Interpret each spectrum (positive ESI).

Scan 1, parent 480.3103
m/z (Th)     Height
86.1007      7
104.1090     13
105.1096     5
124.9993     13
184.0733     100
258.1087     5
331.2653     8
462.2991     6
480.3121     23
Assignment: A weak lead: LPC 15:1, C23H46NO7P, [M+H]+. Confidence 0.55. Observed at 6.4 min.
Fragment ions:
- 124.9993 C2H6O4P+
- 184.0733 C5H15NO4P+
- 258.1087 C8H21NO6P+
- 462.2991 C23H45NO6P+ (loss of H2O)
- 480.3121 C23H47NO7P+ precursor

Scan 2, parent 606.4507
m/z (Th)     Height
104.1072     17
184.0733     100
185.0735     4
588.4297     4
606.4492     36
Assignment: Likely formula C32H64NO7P ([M+H]+, ion C32H65NO7P+). Confidence 0.99. Observed at 9.1 min.
Fragment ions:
- 104.1072 C5H14NO+
- 184.0733 C5H15NO4P+
- 606.4492 C32H65NO7P+ precursor

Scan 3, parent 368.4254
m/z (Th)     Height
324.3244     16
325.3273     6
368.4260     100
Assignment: Ion formula probably C25H54N+. A better scan would help confirm this. Observed at 10.2 min.

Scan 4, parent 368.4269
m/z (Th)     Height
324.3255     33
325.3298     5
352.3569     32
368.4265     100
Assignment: Ion formula probably C25H54N+. Observed at 9.7 min.

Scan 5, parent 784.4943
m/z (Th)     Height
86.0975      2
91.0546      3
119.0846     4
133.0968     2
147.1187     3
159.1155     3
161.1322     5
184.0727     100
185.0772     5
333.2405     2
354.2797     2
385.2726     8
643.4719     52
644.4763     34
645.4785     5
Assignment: Ion formula probably C45H71NO8P+. Class: Glycerophospholipids. Confidence 0.85. Observed at 9.6 min.
Fragment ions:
- 161.1322 C12H17+
- 184.0727 C5H15NO4P+
- 643.4719 C43H63O4+

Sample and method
Source given for the study: food metagenome
MS platform: maXis
Method: dilution 5x
Material: silversides 12
Title: GFOP - subsets - Qemistree
MassIVE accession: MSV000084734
